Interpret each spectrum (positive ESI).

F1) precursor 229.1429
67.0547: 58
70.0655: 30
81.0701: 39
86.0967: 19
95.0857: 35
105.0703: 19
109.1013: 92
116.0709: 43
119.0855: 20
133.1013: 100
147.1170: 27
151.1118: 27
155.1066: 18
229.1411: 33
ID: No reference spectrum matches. Formula: undetermined. Fragments with one fitting formula: 155.1066 C9H15O2+, 151.1118 C10H15O+, 109.1013 C8H13+, 95.0857 C7H11+, 86.0967 C5H12N+, 81.0701 C6H9+, 70.0655 C4H8N+, 67.0547 C5H7+. Elutes at 8.2 min.

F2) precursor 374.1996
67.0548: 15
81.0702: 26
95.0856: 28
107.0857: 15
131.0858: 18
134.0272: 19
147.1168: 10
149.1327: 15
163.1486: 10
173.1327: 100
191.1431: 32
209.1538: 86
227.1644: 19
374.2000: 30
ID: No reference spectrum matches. Tentative formulas, best first: C18H32NO5S+ (score 0.88, explains 100%). Top candidate: [M+H]+ of C18H31NO5S. If C18H32NO5S+: fragments: 227.1644 C13H23O3+, 209.1538 C13H21O2+, 191.1431 C13H19O+, 173.1327 C13H17+, 163.1486 C12H19+, 149.1327 C11H17+, 147.1168 C11H15+, 134.0272 C4H8NO2S+, 131.0858 C10H11+, 107.0857 C8H11+, 95.0856 C7H11+, 81.0702 C6H9+, 67.0548 C5H7+. Elutes at 8.3 min.

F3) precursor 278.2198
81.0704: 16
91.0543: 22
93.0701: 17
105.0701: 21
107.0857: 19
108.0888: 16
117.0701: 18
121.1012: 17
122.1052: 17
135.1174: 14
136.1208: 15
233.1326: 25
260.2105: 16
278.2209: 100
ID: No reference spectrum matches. Formula: undetermined. Fragments with one fitting formula: 81.0704 C6H9+. Elutes at 8.9 min.

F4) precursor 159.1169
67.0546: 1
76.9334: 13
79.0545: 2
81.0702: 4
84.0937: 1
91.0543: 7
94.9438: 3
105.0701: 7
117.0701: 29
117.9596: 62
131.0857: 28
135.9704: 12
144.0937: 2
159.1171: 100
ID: The ion is C12H15+. Elutes at 9.7 min.

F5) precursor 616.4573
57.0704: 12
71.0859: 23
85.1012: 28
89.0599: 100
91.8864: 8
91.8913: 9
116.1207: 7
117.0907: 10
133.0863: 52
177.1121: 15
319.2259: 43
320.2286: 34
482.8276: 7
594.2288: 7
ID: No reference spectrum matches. Formula: undetermined. Fragments with one fitting formula: 133.0863 C6H13O3+, 89.0599 C4H9O2+, 85.1012 C6H13+, 71.0859 C5H11+, 57.0704 C4H9+. Elutes at 11.7 min.

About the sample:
Source: Bacteroides thetaiotaomicron
MS platform: Q Exactive
Method: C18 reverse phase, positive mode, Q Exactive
Time: 0 h
Extract: C18 SPE, methanol-water (1:1)
Medium: PSB
Strain: VPI-5482
Treatment: Lettuce extract
Study: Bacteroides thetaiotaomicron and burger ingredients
